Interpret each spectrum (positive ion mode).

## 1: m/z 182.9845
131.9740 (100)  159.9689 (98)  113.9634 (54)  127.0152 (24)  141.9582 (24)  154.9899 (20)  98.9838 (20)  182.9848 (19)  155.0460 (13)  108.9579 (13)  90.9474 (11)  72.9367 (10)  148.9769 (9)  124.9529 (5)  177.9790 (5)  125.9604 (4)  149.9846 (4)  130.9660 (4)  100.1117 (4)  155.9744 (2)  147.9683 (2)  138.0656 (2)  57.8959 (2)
Reads as inorganic or metal-containing ion. Estimated probability 0.80. It comes off at 12.3 min.

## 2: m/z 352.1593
159.0648 (100) [C7H11O4+]  275.1116 (14) [C12H19O7+]  117.0547 (4)
[M+NH4]+ of C14H22O9; a weak lead is [2-acetyloxy-3-(2,3-diacetyloxypropoxy)propyl] acetate, CC(=O)OCC(COCC(COC(C)=O)OC(C)=O)OC(C)=O or something close to it. Estimated probability 0.51. It comes off at 11.9 min.
Ranked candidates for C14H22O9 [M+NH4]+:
- [2-acetyloxy-3-(2,3-diacetyloxypropoxy)propyl] acetate, CC(=O)OCC(COCC(COC(C)=O)OC(C)=O)OC(C)=O 27%
- CC(=O)OCC(COC(C)=O)OC(COC(C)=O)COC(C)=O 13%
- CC(=O)OCC(COC(C)=O)OCC(COC(C)=O)OC(C)=O 9%
- other 51%

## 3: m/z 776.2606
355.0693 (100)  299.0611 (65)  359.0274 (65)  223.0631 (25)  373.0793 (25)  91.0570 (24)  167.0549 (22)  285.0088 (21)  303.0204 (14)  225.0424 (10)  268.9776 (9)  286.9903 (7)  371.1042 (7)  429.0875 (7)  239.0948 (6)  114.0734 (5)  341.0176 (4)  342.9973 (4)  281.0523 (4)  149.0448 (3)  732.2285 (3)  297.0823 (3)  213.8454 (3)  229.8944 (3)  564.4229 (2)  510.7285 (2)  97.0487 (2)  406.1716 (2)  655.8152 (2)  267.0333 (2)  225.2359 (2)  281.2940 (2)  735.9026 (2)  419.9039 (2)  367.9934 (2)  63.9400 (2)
Reads as siloxane background ion. Estimated probability 0.95. It comes off at 13.0 min.

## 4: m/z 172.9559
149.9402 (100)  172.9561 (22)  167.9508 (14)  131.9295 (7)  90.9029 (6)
Reads as inorganic or metal-containing ion. Estimated probability 0.80. It comes off at 13.5 min.

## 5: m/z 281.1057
281.1060 (100) [C12H17N4O2S+ precursor]  167.0924 (41) [C7H11N4O+]  122.0709 (22) [C6H8N3+]  123.0788 (14) [C6H9N3+•]  253.1116 (9) [C11H17N4OS+]  115.0210 (6) [C5H7OS+]  110.0709 (5) [C5H8N3+]  139.0975 (3) [C6H11N4+]  236.0850 (3) [C11H14N3OS+]  165.0769 (3) [C7H9N4O+]  235.1012 (2) [C11H15N4S+]  251.0948 (1)  223.1002 (1)  253.1659 (1)  275.8538 (1)  137.0820 (1)  149.0821 (1)  164.1064 (1)  233.1386 (1)  144.0482 (1)  140.0810 (1)
Tentative composition C12H17N4O2S+. Estimated probability 0.53. It comes off at 13.4 min.

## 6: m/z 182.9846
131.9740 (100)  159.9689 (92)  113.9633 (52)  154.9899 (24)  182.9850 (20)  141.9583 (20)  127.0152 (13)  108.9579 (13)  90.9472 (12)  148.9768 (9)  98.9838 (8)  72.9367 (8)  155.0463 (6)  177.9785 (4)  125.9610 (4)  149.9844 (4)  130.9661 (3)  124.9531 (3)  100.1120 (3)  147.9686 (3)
Reads as inorganic or metal-containing ion. Estimated probability 0.80. It comes off at 12.9 min.

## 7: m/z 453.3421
453.3428 (100) [C24H45N4O4+ precursor]  435.3316 (94) [C24H43N4O3+]  322.2481 (28) [C18H32N3O2+]  209.1651 (8) [C12H21N2O+]  340.2582 (7) [C18H34N3O3+]  227.1751 (4) [C12H23N2O2+]  228.1597 (3)  339.2770 (3)  389.4646 (3)  197.9727 (3)  265.2194 (2)  238.1473 (2)
[M+H]+ of C24H44N4O4; best candidate, uncertain: O=C1CCCCCNC(=O)CCCCCNC(=O)CCCCCNC(=O)CCCCCN1. Estimated probability 0.51. It comes off at 12.8 min.
Ranked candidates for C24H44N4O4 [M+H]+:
- O=C1CCCCCNC(=O)CCCCCNC(=O)CCCCCNC(=O)CCCCCN1 51%
- other 49%

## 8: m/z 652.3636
207.1011 (100) [C12H15O3+]  177.1270 (100) [C12H17O+]  263.1633 (73) [C16H23O3+]  311.1478 (61) [C16H23O6+]  133.0856 (29) [C6H13O3+]  89.0595 (28) [C4H9O2+]  225.1123 (26) [C12H17O4+]  87.0436 (25) [C4H7O2+]  163.0744 (13) [C10H11O2+]  121.0642 (12) [C8H9O+]  357.1880 (12) [C18H29O7+]  219.1368 (9) [C14H19O2+]  251.1255 (8)  242.2210 (5)  339.8371 (5)  205.1044 (5)  579.5217 (5)  303.7166 (5)  278.1221 (5) [C11H20NO7+]  527.5587 (5)  543.3895 (5)  80.9697 (4)  292.1101 (4) [C22H14N+]  483.2454 (4)  155.9789 (4)  131.8841 (4)  103.0377 (4)  167.1050 (4)
Likely formula C34H50O11 ([M+NH4]+, ion C34H54NO11+). Estimated probability 0.77. It comes off at 12.2 min.

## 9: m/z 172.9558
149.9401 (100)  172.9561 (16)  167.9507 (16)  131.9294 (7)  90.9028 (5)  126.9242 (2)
Reads as inorganic or metal-containing ion. Estimated probability 0.80. It comes off at 12.2 min.

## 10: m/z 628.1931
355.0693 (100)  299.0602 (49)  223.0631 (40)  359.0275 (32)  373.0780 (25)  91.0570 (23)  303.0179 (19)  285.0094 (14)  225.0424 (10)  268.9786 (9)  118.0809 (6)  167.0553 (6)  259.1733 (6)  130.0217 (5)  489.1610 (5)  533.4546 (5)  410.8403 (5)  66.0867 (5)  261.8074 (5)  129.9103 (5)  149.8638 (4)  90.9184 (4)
Reads as siloxane background ion. Estimated probability 0.95. It comes off at 12.0 min.

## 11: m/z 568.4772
89.0593 (100)  133.0856 (61)  85.1009 (25) [C6H13+]  177.1116 (18)  71.0854 (18) [C5H11+]  145.1222 (15) [C8H17O2+]  101.0959 (12) [C6H13O+]  117.0908 (11) [C6H13O2+]  550.4221 (10)  57.0698 (10) [C4H9+]  97.1012 (8) [C7H13+]  189.1476 (6) [C10H21O3+]  107.0699 (5) [C4H11O3+]  530.6608 (5)  455.6765 (5)  222.8241 (5)  545.9544 (5)  133.8219 (4)  57.9596 (4)
[M+NH4]+ of C30H62O8; a weak lead is CCCCCCCCCCCCCCCCOCCOCCOCCOCCOCCOCCOCCO or something close to it. Class: Organooxygen compounds. Estimated probability 0.62. It comes off at 12.1 min.
Ranked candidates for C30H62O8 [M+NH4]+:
- CCCCCCCCCCCCCCCCOCCOCCOCCOCCOCCOCCOCCO 62%
- other 38%

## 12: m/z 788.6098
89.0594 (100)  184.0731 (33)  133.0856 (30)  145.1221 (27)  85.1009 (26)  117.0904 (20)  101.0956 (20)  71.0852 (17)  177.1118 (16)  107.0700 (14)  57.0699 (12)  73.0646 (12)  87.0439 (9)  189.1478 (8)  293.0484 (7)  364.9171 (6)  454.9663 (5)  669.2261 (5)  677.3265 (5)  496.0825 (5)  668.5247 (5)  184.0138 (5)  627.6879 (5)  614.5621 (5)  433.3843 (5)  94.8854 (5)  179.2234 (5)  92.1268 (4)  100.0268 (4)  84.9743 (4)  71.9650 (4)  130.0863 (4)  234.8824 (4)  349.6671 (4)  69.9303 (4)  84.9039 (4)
Small ions: 107.0700 C4H11O3+, 89.0594 C4H9O2+, 87.0439 C4H7O2+, 85.1009 C6H13+, 71.0852 C5H11+, 57.0699 C4H9+. Commonly read as 89.0594 (polyethylene glycol unit), though other structures fit. It comes off at 11.8 min.

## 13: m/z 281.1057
281.1063 (100) [C12H17N4O2S+ precursor]  167.0925 (29) [C7H11N4O+]  122.0710 (22) [C6H8N3+]  123.0789 (14) [C6H9N3+•]  253.1112 (9) [C11H17N4OS+]  110.0712 (5) [C5H8N3+]  115.0208 (4) [C5H7OS+]  236.0845 (3) [C11H14N3OS+]  235.1013 (3) [C11H15N4S+]  139.0977 (2) [C6H11N4+]  165.0767 (2) [C7H9N4O+]  251.0975 (2)  223.1005 (1) [C10H15N4S+]  253.1658 (1)  138.0663 (1)  233.1402 (1)  263.1636 (1)  149.0824 (1)  154.0430 (1)  219.1222 (1)  276.9362 (1)  253.0876 (1)  55.0483 (1)  150.8116 (1)  110.8773 (1)  231.1246 (1)
Tentative composition C12H17N4O2S+. Estimated probability 0.53. It comes off at 12.7 min.

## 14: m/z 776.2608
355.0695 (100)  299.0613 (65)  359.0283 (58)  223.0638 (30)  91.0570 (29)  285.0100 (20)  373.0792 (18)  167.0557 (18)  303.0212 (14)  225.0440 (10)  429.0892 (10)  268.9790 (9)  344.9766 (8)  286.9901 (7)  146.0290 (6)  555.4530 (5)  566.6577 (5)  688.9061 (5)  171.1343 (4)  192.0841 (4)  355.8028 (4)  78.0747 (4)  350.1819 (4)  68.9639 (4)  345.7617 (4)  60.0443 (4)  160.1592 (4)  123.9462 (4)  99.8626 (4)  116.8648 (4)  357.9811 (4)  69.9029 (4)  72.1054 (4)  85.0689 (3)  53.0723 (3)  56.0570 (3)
Reads as siloxane background ion. Estimated probability 0.95. It comes off at 12.6 min.

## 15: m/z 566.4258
566.4251 (100) [C30H56N5O5+ precursor]  548.4159 (91) [C30H54N5O4+]  435.3327 (38) [C24H43N4O3+]  322.2487 (29) [C18H32N3O2+]  209.1641 (22) [C12H21N2O+]  453.3438 (15)  341.2438 (11) [C18H33N2O4+]  339.2773 (7)  340.2617 (7)  228.1601 (6) [C12H22NO3+]  61.0101 (4)  526.5022 (4)  509.4992 (4)  552.4243 (4)  107.0713 (4)  217.9221 (4)  186.7928 (4)  159.0372 (3)  85.9030 (3)  153.9842 (3)
[M+H]+ of C30H55N5O5; best candidate, uncertain: O=C1CCCCCNC(=O)CCCCCNC(=O)CCCCCNC(=O)CCCCCNC(=O)CCCCCN1. Estimated probability 0.63. It comes off at 12.3 min.
Ranked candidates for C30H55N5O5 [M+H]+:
- O=C1CCCCCNC(=O)CCCCCNC(=O)CCCCCNC(=O)CCCCCNC(=O)CCCCCN1 63%
- other 37%

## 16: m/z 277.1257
157.0493 (100) [C7H9O4+]  133.0495 (6) [C5H9O4+]  193.0853 (3)  231.0517 (3)  215.0032 (3)  168.2027 (3)  112.0939 (3)  270.7649 (3)  196.0340 (2)  75.9252 (2)  124.8366 (2)  72.0509 (2)  104.9341 (2)
[M+H]+ of C12H20O7; a weak lead is Triethyl citrate, CCOC(=O)CC(O)(CC(=O)OCC)C(=O)OCC or something close to it. Estimated probability 0.57. It comes off at 13.7 min.
Ranked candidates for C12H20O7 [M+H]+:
- Triethyl citrate, CCOC(=O)CC(O)(CC(=O)OCC)C(=O)OCC 33%
- other 67%

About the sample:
Instrument: LTQ Orbitrap Elite
Preparation in this study: 1 L bulk water filtered (0.2 um), dissolved organic matter extracted by solid phase extraction on PPL (200 mg); LTQ Orbitrap Elite LC-MS.
Run type: pooled QC
Dataset: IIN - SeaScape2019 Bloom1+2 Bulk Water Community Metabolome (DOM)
Keywords: Exometabolome, DOM, non-targeted Metabolomics, Ocean Community Metabolome
